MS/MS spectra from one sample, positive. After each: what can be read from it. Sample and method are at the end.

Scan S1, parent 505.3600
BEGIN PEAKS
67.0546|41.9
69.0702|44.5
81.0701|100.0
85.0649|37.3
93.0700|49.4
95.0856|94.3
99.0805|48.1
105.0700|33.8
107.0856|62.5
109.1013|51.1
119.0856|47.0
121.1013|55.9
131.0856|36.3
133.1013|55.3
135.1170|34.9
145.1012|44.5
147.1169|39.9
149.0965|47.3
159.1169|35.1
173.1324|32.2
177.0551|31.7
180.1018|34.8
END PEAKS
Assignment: Fragments with one fitting formula: 173.1324 C13H17+, 159.1169 C12H15+, 147.1169 C11H15+, 145.1012 C11H13+, 135.1170 C10H15+, 133.1013 C10H13+, 131.0856 C10H11+, 119.0856 C9H11+, 109.1013 C8H13+, 107.0856 C8H11+, 105.0700 C8H9+, 95.0856 C7H11+, 93.0700 C7H9+, 81.0701 C6H9+, 69.0702 C5H9+, 67.0546 C5H7+. Formula: undetermined. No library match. Retention 4.1 min.

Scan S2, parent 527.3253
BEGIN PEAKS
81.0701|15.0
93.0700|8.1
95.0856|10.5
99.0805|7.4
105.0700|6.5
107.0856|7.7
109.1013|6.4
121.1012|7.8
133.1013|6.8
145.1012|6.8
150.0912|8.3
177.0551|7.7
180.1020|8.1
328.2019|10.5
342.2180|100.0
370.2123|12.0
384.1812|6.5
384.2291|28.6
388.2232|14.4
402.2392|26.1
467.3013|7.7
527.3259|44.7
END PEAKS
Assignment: Fragments with one fitting formula: 145.1012 C11H13+, 133.1013 C10H13+, 109.1013 C8H13+, 107.0856 C8H11+, 105.0700 C8H9+, 95.0856 C7H11+, 93.0700 C7H9+, 81.0701 C6H9+. Formula: undetermined. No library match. Retention 4.0 min.

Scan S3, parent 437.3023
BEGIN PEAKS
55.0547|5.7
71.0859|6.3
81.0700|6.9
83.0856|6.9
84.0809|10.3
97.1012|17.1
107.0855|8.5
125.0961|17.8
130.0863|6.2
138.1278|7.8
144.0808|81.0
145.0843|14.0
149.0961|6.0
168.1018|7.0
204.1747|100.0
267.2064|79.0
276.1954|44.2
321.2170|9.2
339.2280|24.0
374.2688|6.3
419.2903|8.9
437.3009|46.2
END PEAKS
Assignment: Likely formula C24H40N2O5 ([M+H]+, ion C24H41N2O5+). Estimated probability 0.82. Retention 4.3 min.
Annotated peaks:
  55.0547 C4H7+
  71.0859 C5H11+
  81.0700 C6H9+
  83.0856 C6H11+
  84.0809 C5H10N+
  97.1012 C7H13+
  107.0855 C8H11+
  125.0961 C8H13O+
  130.0863 C6H12NO2+
  138.1278 C9H16N+
  144.0808 C10H10N+
  149.0961 C10H13O+
  168.1018 C9H14NO2+
  204.1747 C14H22N+
  267.2064 C15H27N2O2+
  276.1954 C17H26NO2+
  321.2170 C18H29N2O3+
  339.2280 C18H31N2O4+
  374.2688 C23H36NO3+
  419.2903 C24H39N2O4+
  437.3009 precursor

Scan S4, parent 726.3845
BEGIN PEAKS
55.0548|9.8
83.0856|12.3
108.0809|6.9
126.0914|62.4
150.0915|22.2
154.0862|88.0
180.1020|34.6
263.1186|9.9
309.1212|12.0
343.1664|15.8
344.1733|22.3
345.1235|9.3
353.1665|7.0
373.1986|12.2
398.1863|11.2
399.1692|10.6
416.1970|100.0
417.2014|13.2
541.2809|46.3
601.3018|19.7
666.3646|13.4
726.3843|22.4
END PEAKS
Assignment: Losses from the precursor: C2H4O2 to 666.3646. Fragments with one fitting formula: 108.0809 C7H10N+, 83.0856 C6H11+, 55.0548 C4H7+. Formula: undetermined. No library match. Retention 4.3 min.

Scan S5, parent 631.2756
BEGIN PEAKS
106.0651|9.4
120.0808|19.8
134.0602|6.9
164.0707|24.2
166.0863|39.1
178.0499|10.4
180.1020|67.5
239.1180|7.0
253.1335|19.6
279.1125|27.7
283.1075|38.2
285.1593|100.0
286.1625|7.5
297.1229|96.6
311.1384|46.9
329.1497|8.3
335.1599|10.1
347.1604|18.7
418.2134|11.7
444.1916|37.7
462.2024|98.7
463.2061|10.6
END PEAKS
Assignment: Fragments with one fitting formula: 120.0808 C8H10N+, 106.0651 C7H8N+. Possible markers: 120.0808 (phenylalanine immonium). Formula: undetermined. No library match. Retention 4.2 min.

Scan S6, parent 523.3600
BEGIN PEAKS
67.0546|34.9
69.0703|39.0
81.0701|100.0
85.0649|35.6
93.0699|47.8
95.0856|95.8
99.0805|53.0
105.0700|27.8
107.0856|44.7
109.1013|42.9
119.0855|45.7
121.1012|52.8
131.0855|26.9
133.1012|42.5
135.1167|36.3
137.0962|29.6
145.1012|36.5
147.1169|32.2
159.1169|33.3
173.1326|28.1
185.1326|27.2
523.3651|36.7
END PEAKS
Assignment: Fragments with one fitting formula: 173.1326 C13H17+, 159.1169 C12H15+, 147.1169 C11H15+, 145.1012 C11H13+, 135.1167 C10H15+, 133.1012 C10H13+, 131.0855 C10H11+, 119.0855 C9H11+, 109.1013 C8H13+, 107.0856 C8H11+, 105.0700 C8H9+, 95.0856 C7H11+, 93.0699 C7H9+, 81.0701 C6H9+, 69.0703 C5H9+, 67.0546 C5H7+. Tentative formulas, best first: C30H51O7+ (100% of fragment height); C34H51O2S+ (100% of fragment height). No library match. Retention 4.1 min.

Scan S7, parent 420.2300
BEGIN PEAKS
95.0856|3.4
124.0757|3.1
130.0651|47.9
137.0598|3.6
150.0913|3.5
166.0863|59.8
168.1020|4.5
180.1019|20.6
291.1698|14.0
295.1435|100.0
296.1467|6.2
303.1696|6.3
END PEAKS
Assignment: Likely formula C25H29N3O3 ([M+H]+, ion C25H30N3O3+). Estimated probability 0.79. Retention 4.1 min.
Annotated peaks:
  130.0651 C9H8N+
  166.0863 C9H12NO2+
  168.1020 C9H14NO2+
  180.1019 C10H14NO2+
  291.1698 C16H23N2O3+
  295.1435 C18H19N2O2+
  303.1696 C17H23N2O3+

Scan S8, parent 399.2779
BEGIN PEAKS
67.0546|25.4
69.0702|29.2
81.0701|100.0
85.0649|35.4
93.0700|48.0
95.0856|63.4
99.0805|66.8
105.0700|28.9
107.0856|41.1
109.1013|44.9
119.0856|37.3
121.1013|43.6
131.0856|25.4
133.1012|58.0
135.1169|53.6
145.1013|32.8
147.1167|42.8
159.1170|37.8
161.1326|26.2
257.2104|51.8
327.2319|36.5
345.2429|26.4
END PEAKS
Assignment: Fragments with one fitting formula: 161.1326 C12H17+, 159.1170 C12H15+, 147.1167 C11H15+, 145.1013 C11H13+, 135.1169 C10H15+, 133.1012 C10H13+, 131.0856 C10H11+, 119.0856 C9H11+, 109.1013 C8H13+, 107.0856 C8H11+, 105.0700 C8H9+, 95.0856 C7H11+, 93.0700 C7H9+, 81.0701 C6H9+, 69.0702 C5H9+, 67.0546 C5H7+. Formula: undetermined. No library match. Retention 4.3 min.

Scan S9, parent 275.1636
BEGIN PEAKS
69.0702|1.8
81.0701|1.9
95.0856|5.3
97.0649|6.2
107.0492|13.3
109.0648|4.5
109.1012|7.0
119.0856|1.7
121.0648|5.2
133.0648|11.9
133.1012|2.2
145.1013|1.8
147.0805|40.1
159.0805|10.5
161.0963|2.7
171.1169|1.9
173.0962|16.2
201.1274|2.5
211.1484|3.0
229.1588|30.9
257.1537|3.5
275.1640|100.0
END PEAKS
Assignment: Tentatively Podocarpic acid, CC1(C(=O)O)CCCC2(C)c3cc(O)ccc3CCC12 (C17H22O3, [M+H]+). Likely class: Prenol lipids. Estimated probability 0.62. Retention 4.0 min.
Annotated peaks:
  69.0702 C5H9+
  81.0701 C6H9+
  95.0856 C7H11+
  97.0649 C6H9O+
  107.0492 C7H7O+
  109.0648 C7H9O+
  109.1012 C8H13+
  119.0856 C9H11+
  121.0648 C8H9O+
  133.0648 C9H9O+
  133.1012 C10H13+
  145.1013 C11H13+
  147.0805 C10H11O+
  159.0805 C11H11O+
  161.0963 C11H13O+
  171.1169 C13H15+
  173.0962 C12H13O+
  201.1274 C14H17O+
  211.1484 C16H19+
  229.1588 C16H21O+
  257.1537 C17H21O2+
  275.1640 precursor
Ranked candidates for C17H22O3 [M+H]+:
  Podocarpic acid, CC1(C(=O)O)CCCC2(C)c3cc(O)ccc3CCC12 0.62
  13-Hydroxy-8,11,13-podocarpatrien-18-oic acid, CC1(C(=O)O)CCCC2(C)c3ccc(O)cc3CCC12 0.09
  CC12CCC(=O)C=C1CCC1C2=CCCC1(C)C(=O)O 0.07
  not listed 0.22

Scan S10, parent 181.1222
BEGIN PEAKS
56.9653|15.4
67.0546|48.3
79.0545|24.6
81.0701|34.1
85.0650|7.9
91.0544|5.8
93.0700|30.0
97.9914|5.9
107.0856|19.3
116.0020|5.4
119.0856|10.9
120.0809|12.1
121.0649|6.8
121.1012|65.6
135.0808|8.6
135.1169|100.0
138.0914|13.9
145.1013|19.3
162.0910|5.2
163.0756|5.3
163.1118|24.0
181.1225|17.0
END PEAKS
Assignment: Losses from the precursor: H2O to 163.1118, 2 H2O to 145.1013, CH2O2 to 135.1169. Tentative formulas, best first: C11H17O2+ (79% of fragment height). Under C11H17O2+: main product ions: 163.1118 C11H15O+, 145.1013 C11H13+, 135.1169 C10H15+, 135.0808 C9H11O+, 121.0649 C8H9O+, 119.0856 C9H11+, 107.0856 C8H11+, 93.0700 C7H9+, 91.0544 C7H7+, 85.0650 C5H9O+, 81.0701 C6H9+, 79.0545 C6H7+, 67.0546 C5H7+. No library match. Retention 4.2 min.

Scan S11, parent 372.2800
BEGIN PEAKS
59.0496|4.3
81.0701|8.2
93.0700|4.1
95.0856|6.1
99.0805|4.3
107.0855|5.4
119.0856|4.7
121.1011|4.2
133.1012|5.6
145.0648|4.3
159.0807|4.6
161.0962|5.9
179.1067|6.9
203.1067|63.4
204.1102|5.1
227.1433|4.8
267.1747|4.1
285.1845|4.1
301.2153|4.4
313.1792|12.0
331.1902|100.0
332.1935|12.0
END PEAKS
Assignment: Fragments with one fitting formula: 133.1012 C10H13+, 107.0855 C8H11+, 95.0856 C7H11+, 81.0701 C6H9+. Formula: undetermined. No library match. Retention 4.0 min.

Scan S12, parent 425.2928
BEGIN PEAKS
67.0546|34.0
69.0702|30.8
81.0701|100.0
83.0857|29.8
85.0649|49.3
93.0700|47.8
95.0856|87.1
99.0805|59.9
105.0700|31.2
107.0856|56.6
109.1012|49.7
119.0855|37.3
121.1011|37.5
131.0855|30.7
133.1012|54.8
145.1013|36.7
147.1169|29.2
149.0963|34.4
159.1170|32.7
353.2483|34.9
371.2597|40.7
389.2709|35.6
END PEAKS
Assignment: Likely formula C24H40O6 ([M+H]+, ion C24H41O6+). Estimated probability 0.76. Retention 4.1 min.
Annotated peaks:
  67.0546 C5H7+
  69.0702 C5H9+
  81.0701 C6H9+
  83.0857 C6H11+
  85.0649 C5H9O+
  93.0700 C7H9+
  95.0856 C7H11+
  99.0805 C6H11O+
  105.0700 C8H9+
  107.0856 C8H11+
  109.1012 C8H13+
  119.0855 C9H11+
  131.0855 C10H11+
  133.1012 C10H13+
  145.1013 C11H13+
  147.1169 C11H15+
  149.0963 C10H13O+
  159.1170 C12H15+
  353.2483 C24H33O2+
  371.2597 C24H35O3+
  389.2709 C24H37O4+
Ranked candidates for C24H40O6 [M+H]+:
  muqubilone, CC(=O)CCCC(C)(C)C(=O)CCC(C)=CCCC1(C)CCC(C(C)C(=O)O)OO1 0.23
  CCC1C(CCCCCCC2(C)CC(C)(CC(=O)O)OO2)C2C(O)C(O)C=C(C)C12 0.04
  not listed 0.73

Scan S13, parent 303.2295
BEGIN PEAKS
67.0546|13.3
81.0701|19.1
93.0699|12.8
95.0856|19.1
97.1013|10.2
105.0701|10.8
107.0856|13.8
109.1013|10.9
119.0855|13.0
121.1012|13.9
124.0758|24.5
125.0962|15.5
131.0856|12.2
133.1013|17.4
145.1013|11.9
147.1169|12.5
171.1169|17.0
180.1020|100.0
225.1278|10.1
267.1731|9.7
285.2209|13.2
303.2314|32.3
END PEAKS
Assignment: The ion is C20H31O2+. Estimated probability 1.00. Retention 4.2 min.
Annotated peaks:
  67.0546 C5H7+
  81.0701 C6H9+
  93.0699 C7H9+
  95.0856 C7H11+
  97.1013 C7H13+
  105.0701 C8H9+
  107.0856 C8H11+
  109.1013 C8H13+
  119.0855 C9H11+
  125.0962 C8H13O+
  131.0856 C10H11+
  133.1013 C10H13+
  145.1013 C11H13+
  147.1169 C11H15+
  171.1169 C13H15+
  285.2209 C20H29O+
  303.2314 precursor

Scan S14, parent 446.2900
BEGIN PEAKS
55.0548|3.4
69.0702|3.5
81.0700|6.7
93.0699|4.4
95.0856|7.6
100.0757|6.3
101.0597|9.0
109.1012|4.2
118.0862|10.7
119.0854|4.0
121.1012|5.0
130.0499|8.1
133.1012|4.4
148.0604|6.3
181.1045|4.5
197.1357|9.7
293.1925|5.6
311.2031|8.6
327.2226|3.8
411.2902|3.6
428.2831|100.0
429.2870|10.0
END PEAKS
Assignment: The ion is C26H40NO5+. This scan alone may not settle the call. Retention 4.3 min.

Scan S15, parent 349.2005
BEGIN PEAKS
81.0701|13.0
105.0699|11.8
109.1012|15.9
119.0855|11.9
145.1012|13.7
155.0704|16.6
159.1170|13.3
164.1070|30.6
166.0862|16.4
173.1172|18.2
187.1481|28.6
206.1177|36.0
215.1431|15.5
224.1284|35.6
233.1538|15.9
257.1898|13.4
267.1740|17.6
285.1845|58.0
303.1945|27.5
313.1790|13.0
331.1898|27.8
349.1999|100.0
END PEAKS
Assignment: Likely formula C20H28O5 ([M+H]+, ion C20H29O5+). Estimated probability 0.83. Retention 4.2 min.
Annotated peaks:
  81.0701 C6H9+
  105.0699 C8H9+
  109.1012 C8H13+
  119.0855 C9H11+
  145.1012 C11H13+
  155.0704 C8H11O3+
  159.1170 C12H15+
  173.1172 C9H17O3+
  187.1481 C14H19+
  215.1431 C15H19O+
  233.1538 C15H21O2+
  257.1898 C18H25O+
  267.1740 C19H23O+
  285.1845 C19H25O2+
  303.1945 C19H27O3+
  313.1790 C20H25O3+
  331.1898 C20H27O4+
  349.1999 precursor
Ranked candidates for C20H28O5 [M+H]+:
  Gibberellin A14, C=C1CC23CC1CCC2C1(C)CCC(O)C(C)(C(=O)O)C1C3C(=O)O 0.32
  not listed 0.68

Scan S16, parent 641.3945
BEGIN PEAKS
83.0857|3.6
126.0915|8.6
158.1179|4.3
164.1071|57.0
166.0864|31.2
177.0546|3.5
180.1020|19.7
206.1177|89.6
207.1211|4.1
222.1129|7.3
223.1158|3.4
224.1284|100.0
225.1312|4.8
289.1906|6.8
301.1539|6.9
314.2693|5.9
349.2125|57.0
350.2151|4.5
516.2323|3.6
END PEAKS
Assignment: Ion formula probably C35H53N4O7+. This scan alone may not settle the call. Estimated probability 0.68. Retention 4.2 min.
Annotated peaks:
  126.0915 C7H12NO+
  158.1179 C8H16NO2+
  164.1071 C10H14NO+
  166.0864 C9H12NO2+
  180.1020 C10H14NO2+
  206.1177 C12H16NO2+
  222.1129 C12H16NO3+
  224.1284 C12H18NO3+
  289.1906 C17H25N2O2+
  301.1539 C17H21N2O3+
  314.2693 C18H36NO3+
  349.2125 C19H29N2O4+

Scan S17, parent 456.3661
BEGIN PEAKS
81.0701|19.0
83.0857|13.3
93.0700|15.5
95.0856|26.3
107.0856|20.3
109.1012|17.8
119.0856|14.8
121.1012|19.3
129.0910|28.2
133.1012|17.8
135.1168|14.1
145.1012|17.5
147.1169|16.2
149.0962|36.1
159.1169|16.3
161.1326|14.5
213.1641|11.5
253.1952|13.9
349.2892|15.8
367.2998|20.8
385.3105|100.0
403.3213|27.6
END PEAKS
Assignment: [M+NH4]+ of C26H46O5; a weak lead is CC(O)C(O)CCC(C)C1CCC2C3C(O)CC4CC(O)CCC4(C)C3CC(O)C12C or something close to it. Likely class: Steroids and steroid derivatives. Estimated probability 0.52. Retention 4.1 min.
Annotated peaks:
  81.0701 C6H9+
  83.0857 C6H11+
  93.0700 C7H9+
  95.0856 C7H11+
  107.0856 C8H11+
  109.1012 C8H13+
  119.0856 C9H11+
  129.0910 C7H13O2+
  133.1012 C10H13+
  135.1168 C10H15+
  145.1012 C11H13+
  147.1169 C11H15+
  149.0962 C10H13O+
  159.1169 C12H15+
  161.1326 C12H17+
  213.1641 C16H21+
  367.2998 C26H39O+
  385.3105 C26H41O2+
  403.3213 C26H43O3+
Ranked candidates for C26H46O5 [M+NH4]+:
  CC(O)C(O)CCC(C)C1CCC2C3C(O)CC4CC(O)CCC4(C)C3CC(O)C12C 0.22
  CC(CCC(O)CCO)C1CCC2C3C(O)CC4CC(O)CCC4(C)C3CC(O)C12C 0.13
  not listed 0.65

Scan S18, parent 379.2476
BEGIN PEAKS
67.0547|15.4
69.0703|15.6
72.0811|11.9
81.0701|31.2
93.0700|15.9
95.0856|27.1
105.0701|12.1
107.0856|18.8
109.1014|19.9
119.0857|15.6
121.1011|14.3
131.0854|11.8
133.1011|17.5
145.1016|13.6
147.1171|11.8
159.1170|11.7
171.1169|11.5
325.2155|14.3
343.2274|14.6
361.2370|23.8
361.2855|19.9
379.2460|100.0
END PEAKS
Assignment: Likely formula C22H34O5 ([M+H]+, ion C22H35O5+). Estimated probability 0.82. Retention 4.1 min.
Annotated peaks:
  67.0547 C5H7+
  69.0703 C5H9+
  81.0701 C6H9+
  93.0700 C7H9+
  95.0856 C7H11+
  105.0701 C8H9+
  107.0856 C8H11+
  109.1014 C8H13+
  119.0857 C9H11+
  131.0854 C10H11+
  133.1011 C10H13+
  145.1016 C11H13+
  147.1171 C11H15+
  159.1170 C12H15+
  171.1169 C13H15+
  325.2155 C22H29O2+
  343.2274 C22H31O3+
  361.2370 C22H33O4+
  379.2460 precursor
Ranked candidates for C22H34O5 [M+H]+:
  CC(=O)OCC1=CC(=O)CC2C1(C)CCC(C)C2(C)CCC(C)CC(=O)O 0.25
  CCC(C=CC=CCC=CCCCCCCCC=O)C(CC(=O)O)C(=O)O 0.03
  Pleuromutilin, C=CC1(C)CC(OC(=O)CO)C2(C)C(C)CCC3(CCC(=O)C32)C(C)C1O 0.03
  not listed 0.69

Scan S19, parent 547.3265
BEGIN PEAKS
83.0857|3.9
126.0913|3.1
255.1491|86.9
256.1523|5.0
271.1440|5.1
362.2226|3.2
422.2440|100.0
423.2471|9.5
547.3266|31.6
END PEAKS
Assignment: Likely formula C32H42N4O4 ([M+H]+, ion C32H43N4O4+). Likely class: Tetrapyrroles and derivatives. Estimated probability 0.79. Retention 4.2 min.
Annotated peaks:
  255.1491 C16H19N2O+
  271.1440 C16H19N2O2+
  422.2440 C25H32N3O3+
  547.3266 precursor

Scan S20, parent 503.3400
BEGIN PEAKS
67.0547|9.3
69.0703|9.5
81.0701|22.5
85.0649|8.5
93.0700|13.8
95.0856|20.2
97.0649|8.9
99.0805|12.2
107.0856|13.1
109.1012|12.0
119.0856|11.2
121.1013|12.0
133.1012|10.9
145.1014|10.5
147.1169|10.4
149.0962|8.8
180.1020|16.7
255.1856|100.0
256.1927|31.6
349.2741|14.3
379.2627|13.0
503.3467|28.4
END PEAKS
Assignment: Ion formula probably C30H47O6+. This scan alone may not settle the call. Estimated probability 0.90. Retention 4.3 min.
Annotated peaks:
  67.0547 C5H7+
  69.0703 C5H9+
  81.0701 C6H9+
  85.0649 C5H9O+
  93.0700 C7H9+
  95.0856 C7H11+
  97.0649 C6H9O+
  99.0805 C6H11O+
  107.0856 C8H11+
  109.1012 C8H13+
  119.0856 C9H11+
  133.1012 C10H13+
  145.1014 C11H13+
  147.1169 C11H15+
  149.0962 C10H13O+
  349.2741 C22H37O3+

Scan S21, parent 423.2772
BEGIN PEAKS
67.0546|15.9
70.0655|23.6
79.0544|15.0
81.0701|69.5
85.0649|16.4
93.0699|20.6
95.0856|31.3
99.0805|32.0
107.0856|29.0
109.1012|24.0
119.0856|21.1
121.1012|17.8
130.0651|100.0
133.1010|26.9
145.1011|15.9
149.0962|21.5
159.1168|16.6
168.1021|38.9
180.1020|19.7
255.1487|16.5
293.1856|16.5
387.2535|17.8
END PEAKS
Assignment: Fragments with one fitting formula: 159.1168 C12H15+, 145.1011 C11H13+, 133.1010 C10H13+, 130.0651 C9H8N+, 119.0856 C9H11+, 109.1012 C8H13+, 107.0856 C8H11+, 95.0856 C7H11+, 93.0699 C7H9+, 81.0701 C6H9+, 79.0544 C6H7+, 70.0655 C4H8N+, 67.0546 C5H7+. Possible markers: 130.0651 (indole methylene), 70.0655 (proline immonium). Tentative formulas, best first: C25H35N4O2+ (96% of fragment height). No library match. Retention 4.3 min.

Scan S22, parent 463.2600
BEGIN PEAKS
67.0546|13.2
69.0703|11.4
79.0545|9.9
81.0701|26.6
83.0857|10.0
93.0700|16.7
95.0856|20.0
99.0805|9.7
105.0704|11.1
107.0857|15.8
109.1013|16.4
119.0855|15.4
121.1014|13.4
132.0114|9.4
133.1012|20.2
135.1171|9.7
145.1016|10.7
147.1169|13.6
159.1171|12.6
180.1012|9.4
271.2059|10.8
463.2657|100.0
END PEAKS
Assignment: Fragments with one fitting formula: 159.1171 C12H15+, 147.1169 C11H15+, 145.1016 C11H13+, 135.1171 C10H15+, 133.1012 C10H13+, 119.0855 C9H11+, 109.1013 C8H13+, 107.0857 C8H11+, 105.0704 C8H9+, 95.0856 C7H11+, 93.0700 C7H9+, 83.0857 C6H11+, 81.0701 C6H9+, 79.0545 C6H7+, 69.0703 C5H9+, 67.0546 C5H7+. Tentative formulas, best first: C26H40O5P+ (100% of fragment height). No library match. Retention 4.0 min.

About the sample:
Sample origin: Homo sapiens
Mass spectrometer: Q Exactive
Preparation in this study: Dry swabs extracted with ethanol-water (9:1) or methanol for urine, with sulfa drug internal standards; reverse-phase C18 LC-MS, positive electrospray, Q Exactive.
Run details: extract: ethanol-water (9:1); material: feces; clinical group: healthy; method: C18 positive ESI, Q Exactive
Dataset: Amerindians UrbanizationGradient
Accession: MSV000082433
